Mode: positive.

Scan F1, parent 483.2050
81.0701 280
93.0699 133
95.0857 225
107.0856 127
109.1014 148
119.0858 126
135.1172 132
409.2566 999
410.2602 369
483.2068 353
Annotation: By mass alone: 135.1172 C10H15+, 119.0858 C9H11+, 109.1014 C8H13+, 107.0856 C8H11+, 95.0857 C7H11+, 93.0699 C7H9+, 81.0701 C6H9+. Observed at 4.8 min.

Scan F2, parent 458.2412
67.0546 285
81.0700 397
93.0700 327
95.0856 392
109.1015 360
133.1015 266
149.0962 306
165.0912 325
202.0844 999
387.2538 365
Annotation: By mass alone: 149.0962 C10H13O+, 133.1015 C10H13+, 109.1015 C8H13+, 95.0856 C7H11+, 93.0700 C7H9+, 81.0700 C6H9+, 67.0546 C5H7+. Observed at 4.7 min.

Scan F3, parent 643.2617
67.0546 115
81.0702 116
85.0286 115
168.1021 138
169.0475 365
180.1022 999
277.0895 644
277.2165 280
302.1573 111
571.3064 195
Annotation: By mass alone: 85.0286 C4H5O2+, 81.0702 C6H9+, 67.0546 C5H7+. Observed at 4.2 min.

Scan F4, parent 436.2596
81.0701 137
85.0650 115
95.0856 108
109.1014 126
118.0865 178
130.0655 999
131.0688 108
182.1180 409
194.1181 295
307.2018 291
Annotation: Ranked ion formulas (unconfirmed): C26H34N3O3+ (93% of fragment height). If right, neutral C26H33N3O3, [M+H]+. Assuming C26H34N3O3+: peaks explained: 307.2018 C17H27N2O3+, 194.1181 C11H16NO2+, 182.1180 C10H16NO2+, 130.0655 C9H8N+, 118.0865 C5H12NO2+, 109.1014 C8H13+, 95.0856 C7H11+, 85.0650 C5H9O+, 81.0701 C6H9+. Observed at 4.9 min.

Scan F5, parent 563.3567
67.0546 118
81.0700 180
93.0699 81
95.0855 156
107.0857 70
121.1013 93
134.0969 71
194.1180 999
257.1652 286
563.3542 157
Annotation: Best ion formula, uncertain: C32H51O8+. This scan alone may not settle the call. Some main peaks are unassigned, so the spectrum may be mixed. Observed at 4.9 min.

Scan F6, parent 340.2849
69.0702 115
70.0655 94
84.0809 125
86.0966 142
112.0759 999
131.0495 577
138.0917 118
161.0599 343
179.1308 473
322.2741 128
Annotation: Best ion formula, uncertain: C20H38NO3+. Estimated probability 0.68. Observed at 5.4 min.
Peak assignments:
69.0702 C5H9+
70.0655 C4H8N+
84.0809 C5H10N+
86.0966 C5H12N+
112.0759 C6H10NO+
131.0495 C9H7O+
138.0917 C8H12NO+
179.1308 C11H17NO+•
322.2741 C20H36NO2+ (H2O lost)

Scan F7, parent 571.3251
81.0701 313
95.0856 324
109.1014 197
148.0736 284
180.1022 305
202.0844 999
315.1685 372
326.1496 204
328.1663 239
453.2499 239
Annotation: By mass alone: 109.1014 C8H13+, 95.0856 C7H11+, 81.0701 C6H9+. Observed at 4.4 min.

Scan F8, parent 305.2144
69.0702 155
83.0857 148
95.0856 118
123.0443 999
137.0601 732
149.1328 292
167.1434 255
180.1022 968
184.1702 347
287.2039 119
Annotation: Losses from the precursor: H2O to 287.2039. By mass alone: 95.0856 C7H11+, 83.0857 C6H11+, 69.0702 C5H9+. Observed at 4.7 min.

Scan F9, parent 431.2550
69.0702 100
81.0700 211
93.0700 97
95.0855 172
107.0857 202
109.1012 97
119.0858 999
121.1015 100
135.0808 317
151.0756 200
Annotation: Best ion formula, uncertain: C24H40KO4+. This ion alone may not settle the call. Estimated probability 0.51. Observed at 5.0 min.
Peak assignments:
69.0702 C5H9+
81.0700 C6H9+
93.0700 C7H9+
95.0855 C7H11+
107.0857 C8H11+
109.1012 C8H13+
119.0858 C9H11+
121.1015 C9H13+
135.0808 C9H11O+
151.0756 C9H11O2+

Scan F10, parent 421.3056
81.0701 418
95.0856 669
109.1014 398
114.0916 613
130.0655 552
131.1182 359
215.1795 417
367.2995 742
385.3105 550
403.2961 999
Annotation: Ion C24H41N2O4+, likely [M+H]+ of C24H40N2O4; structure open. This scan alone may not settle the call. Estimated probability 0.74. Observed at 4.6 min.
Peak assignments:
81.0701 C6H9+
95.0856 C7H11+
109.1014 C8H13+
114.0916 C6H12NO+
130.0655 C9H8N+
131.1182 C6H15N2O+
215.1795 C16H23+
403.2961 C24H39N2O3+ (H2O lost)

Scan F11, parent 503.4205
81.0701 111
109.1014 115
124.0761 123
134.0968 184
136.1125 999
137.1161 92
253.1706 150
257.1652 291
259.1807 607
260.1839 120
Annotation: Best ion formula, uncertain: C31H55N2O3+. This scan alone may not settle the call. Estimated probability 0.75. Observed at 5.2 min.
Peak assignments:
81.0701 C6H9+
109.1014 C8H13+
124.0761 C7H10NO+
134.0968 C9H12N+
136.1125 C9H14N+
253.1706 C17H21N2+
257.1652 C16H21N2O+
259.1807 C16H23N2O+

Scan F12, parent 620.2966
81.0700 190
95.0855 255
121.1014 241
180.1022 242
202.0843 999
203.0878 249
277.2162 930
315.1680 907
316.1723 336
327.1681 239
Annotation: By mass alone: 121.1014 C9H13+, 95.0855 C7H11+, 81.0700 C6H9+. Observed at 4.7 min.

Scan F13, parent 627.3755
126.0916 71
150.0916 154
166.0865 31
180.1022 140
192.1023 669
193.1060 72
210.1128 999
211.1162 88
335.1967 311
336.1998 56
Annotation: Ranked ion formulas (unconfirmed): C34H51N4O7+ (95% of fragment height). By mass alone: 150.0916 C9H12NO+, 126.0916 C7H12NO+. Observed at 4.2 min.

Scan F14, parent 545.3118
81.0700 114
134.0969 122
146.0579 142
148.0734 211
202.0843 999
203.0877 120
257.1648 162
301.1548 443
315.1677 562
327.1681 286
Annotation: Best ion formula, uncertain: C32H41N4O4+. Class: Tetrapyrroles and derivatives. This scan alone may not settle the call. Estimated probability 0.72. Observed at 4.6 min.
Peak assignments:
81.0700 C6H9+
134.0969 C9H12N+
202.0843 C10H10N4O+•
257.1648 C16H21N2O+
301.1548 C17H21N2O3+

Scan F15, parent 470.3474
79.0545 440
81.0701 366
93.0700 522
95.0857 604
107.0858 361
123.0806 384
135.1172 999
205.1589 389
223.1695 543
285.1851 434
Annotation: Best ion formula, uncertain: C26H48NO6+. Class: Fatty Acyls. This scan alone may not settle the call. Estimated probability 0.83. Observed at 5.0 min.
Peak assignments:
79.0545 C6H7+
81.0701 C6H9+
93.0700 C7H9+
95.0857 C7H11+
107.0858 C8H11+
123.0806 C8H11O+
135.1172 C10H15+
205.1589 C14H21O+
223.1695 C14H23O2+

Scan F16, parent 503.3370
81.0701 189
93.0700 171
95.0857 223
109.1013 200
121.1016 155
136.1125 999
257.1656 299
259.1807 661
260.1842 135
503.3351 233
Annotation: By mass alone: 136.1125 C9H14N+, 121.1016 C9H13+, 109.1013 C8H13+, 95.0857 C7H11+, 93.0700 C7H9+, 81.0701 C6H9+. Observed at 5.2 min.

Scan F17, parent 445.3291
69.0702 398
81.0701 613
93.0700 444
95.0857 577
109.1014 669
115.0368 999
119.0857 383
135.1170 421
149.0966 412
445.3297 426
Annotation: Best ion formula, uncertain: C26H46NaO4+. This ion alone may not settle the call. Estimated probability 0.81. Observed at 4.8 min.
Peak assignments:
69.0702 C5H9+
81.0701 C6H9+
93.0700 C7H9+
95.0857 C7H11+
109.1014 C8H13+
115.0368 C3H8NaO3+
119.0857 C9H11+
135.1170 C10H15+
149.0966 C10H13O+
445.3297 C26H46NaO4+ (precursor)

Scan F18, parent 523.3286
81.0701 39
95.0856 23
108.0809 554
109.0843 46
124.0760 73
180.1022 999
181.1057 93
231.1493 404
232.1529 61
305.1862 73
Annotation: Ranked ion formulas (unconfirmed): C30H43N4O4+ (94% of fragment height). By mass alone: 124.0760 C7H10NO+, 108.0809 C7H10N+. Observed at 4.5 min.

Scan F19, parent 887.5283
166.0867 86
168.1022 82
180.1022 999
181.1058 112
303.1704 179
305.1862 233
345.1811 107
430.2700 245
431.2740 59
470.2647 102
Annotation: By mass alone: 168.1022 C9H14NO2+, 166.0867 C9H12NO2+. Observed at 4.7 min.

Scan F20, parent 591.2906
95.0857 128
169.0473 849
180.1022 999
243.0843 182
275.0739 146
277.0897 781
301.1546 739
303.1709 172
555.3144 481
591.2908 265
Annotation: Losses from the precursor: HCl to 555.3144. By mass alone: 95.0857 C7H11+. Observed at 4.5 min.

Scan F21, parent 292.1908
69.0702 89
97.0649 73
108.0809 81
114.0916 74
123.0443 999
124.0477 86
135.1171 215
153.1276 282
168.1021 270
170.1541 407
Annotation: Tentatively N-[(3,4-dihydroxyphenyl)methyl]-8-methylnon-6-enamide, CC(C)C=CCCCCC(=O)NCc1ccc(O)c(O)c1 (C17H25NO3, [M+H]+). Estimated probability 0.60. Observed at 4.4 min.
Peak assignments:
69.0702 C5H9+
97.0649 C6H9O+
108.0809 C7H10N+
114.0916 C6H12NO+
123.0443 C7H7O2+
135.1171 C10H15+
153.1276 C10H17O+
168.1021 C9H14NO2+
170.1541 C10H20NO+
Ranked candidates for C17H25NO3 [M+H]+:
60% N-[(3,4-dihydroxyphenyl)methyl]-8-methylnon-6-enamide, CC(C)C=CCCCCC(=O)NCc1ccc(O)c(O)c1
40% something else

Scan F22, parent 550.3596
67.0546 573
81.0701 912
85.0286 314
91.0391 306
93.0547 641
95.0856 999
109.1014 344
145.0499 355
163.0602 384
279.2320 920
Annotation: Best ion formula, uncertain: C27H52NO10+. This ion alone may not settle the call. Estimated probability 0.73. Observed at 4.3 min.
Peak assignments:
67.0546 C5H7+
81.0701 C6H9+
85.0286 C4H5O2+
91.0391 C3H7O3+
93.0547 C3H9O3+
95.0856 C7H11+
109.1014 C8H13+
145.0499 C6H9O4+
163.0602 C6H11O5+
279.2320 C18H31O2+

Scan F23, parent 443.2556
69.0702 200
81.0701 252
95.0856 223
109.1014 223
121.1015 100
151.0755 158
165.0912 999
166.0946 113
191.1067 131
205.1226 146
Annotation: Likely methyl (3alpha)-3-hydroxy-12-oxocholan-24-oate, COC(=O)CCC(C)C1CCC2C3CCC4CC(O)CCC4(C)C3CC(=O)C12C or a close isomer (C25H40O4, [M+K]+). Class: Steroids and steroid derivatives. This ion alone may not settle the call. Estimated probability 0.79. Observed at 5.5 min.
Peak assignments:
69.0702 C5H9+
81.0701 C6H9+
95.0856 C7H11+
109.1014 C8H13+
121.1015 C9H13+
151.0755 C9H11O2+
165.0912 C10H13O2+
191.1067 C12H15O2+
205.1226 C13H17O2+

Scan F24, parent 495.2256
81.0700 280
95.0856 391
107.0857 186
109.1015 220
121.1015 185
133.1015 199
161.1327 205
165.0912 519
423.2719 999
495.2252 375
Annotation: By mass alone: 161.1327 C12H17+, 133.1015 C10H13+, 121.1015 C9H13+, 109.1015 C8H13+, 107.0857 C8H11+, 95.0856 C7H11+, 81.0700 C6H9+. Observed at 5.4 min.

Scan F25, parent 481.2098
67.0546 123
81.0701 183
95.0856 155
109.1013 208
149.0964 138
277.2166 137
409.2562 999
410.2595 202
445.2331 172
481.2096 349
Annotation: Losses from the precursor: HCl to 445.2331. By mass alone: 149.0964 C10H13O+, 109.1013 C8H13+, 95.0856 C7H11+, 81.0701 C6H9+, 67.0546 C5H7+. Observed at 4.8 min.

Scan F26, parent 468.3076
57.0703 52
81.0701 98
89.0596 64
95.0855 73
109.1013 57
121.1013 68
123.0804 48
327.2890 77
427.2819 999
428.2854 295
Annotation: Ranked ion formulas (unconfirmed): C24H42N3O6+ (83% of fragment height). By mass alone: 121.1013 C9H13+, 109.1013 C8H13+, 95.0855 C7H11+, 89.0596 C4H9O2+, 81.0701 C6H9+, 57.0703 C4H9+. Observed at 5.5 min.

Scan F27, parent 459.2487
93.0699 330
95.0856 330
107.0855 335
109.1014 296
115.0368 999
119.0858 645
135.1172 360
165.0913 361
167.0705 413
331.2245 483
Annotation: Ranked ion formulas (unconfirmed): C21H41NaO7P+ (96% of fragment height). By mass alone: 135.1172 C10H15+, 119.0858 C9H11+, 109.1014 C8H13+, 107.0855 C8H11+, 95.0856 C7H11+, 93.0699 C7H9+. Observed at 5.5 min.

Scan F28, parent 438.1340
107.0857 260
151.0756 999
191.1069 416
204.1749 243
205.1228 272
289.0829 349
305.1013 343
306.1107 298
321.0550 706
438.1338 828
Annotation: Ranked ion formulas (unconfirmed): C19H24N3O7S+ (91% of fragment height). By mass alone: 151.0756 C9H11O2+, 107.0857 C8H11+. Observed at 5.1 min.

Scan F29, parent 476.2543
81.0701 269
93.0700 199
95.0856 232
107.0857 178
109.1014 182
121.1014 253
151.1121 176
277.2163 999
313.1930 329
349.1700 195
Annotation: By mass alone: 151.1121 C10H15O+, 121.1014 C9H13+, 109.1014 C8H13+, 107.0857 C8H11+, 95.0856 C7H11+, 93.0700 C7H9+, 81.0701 C6H9+. Observed at 4.8 min.

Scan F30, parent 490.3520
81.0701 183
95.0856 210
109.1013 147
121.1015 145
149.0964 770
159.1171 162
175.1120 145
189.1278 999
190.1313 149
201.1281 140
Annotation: Tentatively the lipid CAR 22:5;O (C29H47NO5, [M+H]+). This scan alone may not settle the call. Estimated probability 0.55. Observed at 4.8 min.
Peak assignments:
81.0701 C6H9+
95.0856 C7H11+
109.1013 C8H13+
121.1015 C9H13+
149.0964 C10H13O+
159.1171 C12H15+
175.1120 C12H15O+
189.1278 C13H17O+
201.1281 C14H17O+

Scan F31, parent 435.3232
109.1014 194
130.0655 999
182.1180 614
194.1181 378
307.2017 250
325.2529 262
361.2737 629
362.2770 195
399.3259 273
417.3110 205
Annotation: Ranked ion formulas (unconfirmed): C25H43N2O4+ (90% of fragment height). If right, neutral C25H42N2O4, [M+H]+. Assuming C25H43N2O4+: fragments: 417.3110 C25H41N2O3+, 361.2737 C23H37O3+, 325.2529 C23H33O+, 307.2017 C17H27N2O3+, 194.1181 C11H16NO2+, 182.1180 C10H16NO2+, 130.0655 C9H8N+, 109.1014 C8H13+. Observed at 4.8 min.

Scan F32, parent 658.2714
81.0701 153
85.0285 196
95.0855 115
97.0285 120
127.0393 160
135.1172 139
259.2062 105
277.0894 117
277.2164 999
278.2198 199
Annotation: Best ion formula, uncertain: C30H44NO15+. Estimated probability 0.58. Observed at 4.9 min.
Peak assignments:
81.0701 C6H9+
85.0285 C4H5O2+
95.0855 C7H11+
97.0285 C5H5O2+
127.0393 C6H7O3+
135.1172 C10H15+
259.2062 C18H27O+
277.0894 C21H11N+•
277.2164 C18H29O2+

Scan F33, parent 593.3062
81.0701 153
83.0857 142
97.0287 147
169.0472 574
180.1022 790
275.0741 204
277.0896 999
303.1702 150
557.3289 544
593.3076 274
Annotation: Losses from the precursor: HCl to 557.3289. By mass alone: 97.0287 C5H5O2+, 83.0857 C6H11+, 81.0701 C6H9+. Observed at 4.8 min.

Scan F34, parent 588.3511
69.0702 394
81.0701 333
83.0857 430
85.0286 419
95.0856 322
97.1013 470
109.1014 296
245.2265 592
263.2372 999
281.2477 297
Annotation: Ranked ion formulas (unconfirmed): C26H55NO11P+ (96% of fragment height); C31H51NNaO8+ (96% of fragment height). If right, neutral C26H54NO11P, [M+H]+. Assuming C26H55NO11P+: assigned ions: 281.2477 C18H33O2+, 263.2372 C18H31O+, 245.2265 C18H29+, 109.1014 C8H13+, 97.1013 C7H13+, 95.0856 C7H11+, 85.0286 C4H5O2+, 83.0857 C6H11+, 81.0701 C6H9+, 69.0702 C5H9+. Observed at 4.9 min.

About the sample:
Organism or sample type: Homo sapiens
Mass spectrometer: Q Exactive
Preparation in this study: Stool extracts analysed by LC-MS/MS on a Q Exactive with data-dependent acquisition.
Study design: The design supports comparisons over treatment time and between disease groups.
Run details: time: week 14; material: feces; clinical group: ulcerative colitis
Study: Untargeted Metabolomics Samples UCSD
